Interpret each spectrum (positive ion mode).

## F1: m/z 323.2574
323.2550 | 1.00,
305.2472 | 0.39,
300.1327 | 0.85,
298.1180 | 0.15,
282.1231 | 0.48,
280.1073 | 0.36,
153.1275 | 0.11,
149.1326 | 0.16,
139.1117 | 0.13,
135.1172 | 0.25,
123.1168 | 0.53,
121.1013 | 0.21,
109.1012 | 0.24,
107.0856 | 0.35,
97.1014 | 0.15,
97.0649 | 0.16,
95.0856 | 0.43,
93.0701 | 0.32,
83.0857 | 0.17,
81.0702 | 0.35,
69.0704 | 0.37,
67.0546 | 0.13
Losses from the precursor: H2O to 305.2472. By mass alone: 153.1275 C10H17O+, 149.1326 C11H17+, 139.1117 C9H15O+, 135.1172 C10H15+, 123.1168 C9H15+, 121.1013 C9H13+, 109.1012 C8H13+, 107.0856 C8H11+, 97.1014 C7H13+, 97.0649 C6H9O+, 95.0856 C7H11+, 93.0701 C7H9+, 83.0857 C6H11+, 81.0702 C6H9+, 69.0704 C5H9+, 67.0546 C5H7+. Formula: undetermined. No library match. Retention 413 s.

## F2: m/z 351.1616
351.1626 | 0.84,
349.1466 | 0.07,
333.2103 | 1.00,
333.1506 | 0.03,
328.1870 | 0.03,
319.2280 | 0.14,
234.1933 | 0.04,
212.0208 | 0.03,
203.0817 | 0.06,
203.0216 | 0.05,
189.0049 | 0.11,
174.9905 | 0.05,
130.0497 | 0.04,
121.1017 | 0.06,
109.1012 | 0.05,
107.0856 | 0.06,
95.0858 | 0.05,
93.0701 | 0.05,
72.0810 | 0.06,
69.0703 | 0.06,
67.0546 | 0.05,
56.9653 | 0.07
By mass alone: 121.1017 C9H13+, 109.1012 C8H13+, 107.0856 C8H11+, 72.0810 C4H10N+, 69.0703 C5H9+, 67.0546 C5H7+. Formula: undetermined. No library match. Retention 409 s.

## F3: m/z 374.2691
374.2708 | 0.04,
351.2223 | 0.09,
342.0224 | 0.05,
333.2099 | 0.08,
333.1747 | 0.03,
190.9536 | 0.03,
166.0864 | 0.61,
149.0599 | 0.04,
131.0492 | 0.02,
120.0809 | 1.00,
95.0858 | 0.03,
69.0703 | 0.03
Tentatively the lipid FA 14:1 amide of phenylalanine (C23H35NO3, [M+H]+). Confidence 0.55. Retention 422 s.
Peak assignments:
120.0809 = C8H10N+
149.0599 = C9H9O2+
166.0864 = C9H12NO2+
374.2708 = C23H36NO3+ (precursor)

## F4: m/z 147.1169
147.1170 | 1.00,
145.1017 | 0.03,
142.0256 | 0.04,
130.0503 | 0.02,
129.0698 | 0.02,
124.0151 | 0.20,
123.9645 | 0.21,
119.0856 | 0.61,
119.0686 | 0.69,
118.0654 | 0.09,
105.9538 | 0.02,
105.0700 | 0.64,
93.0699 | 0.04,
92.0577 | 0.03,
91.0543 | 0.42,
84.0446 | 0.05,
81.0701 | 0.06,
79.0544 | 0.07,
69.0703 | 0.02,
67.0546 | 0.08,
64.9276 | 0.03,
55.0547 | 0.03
Composition C11H15+; not identified further. Confidence 1.00. Retention 410 s.
Peak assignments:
55.0547 = C4H7+
67.0546 = C5H7+
79.0544 = C6H7+
81.0701 = C6H9+
91.0543 = C7H7+
93.0699 = C7H9+
105.0700 = C8H9+
119.0856 = C9H11+
147.1170 = C11H15+ (precursor)

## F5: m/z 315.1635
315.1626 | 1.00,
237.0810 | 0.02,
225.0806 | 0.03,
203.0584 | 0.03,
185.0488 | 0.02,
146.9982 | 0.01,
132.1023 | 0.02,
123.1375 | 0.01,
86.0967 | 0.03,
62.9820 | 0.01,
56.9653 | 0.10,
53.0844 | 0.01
By mass alone: 132.1023 C6H14NO2+, 86.0967 C5H12N+. Formula: undetermined. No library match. Retention 426 s.

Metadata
Organism listed for the study: Bacteria
Acquired on: Q Exactive
Strain: JB182
Data set: Cheese culture extracts 20190516
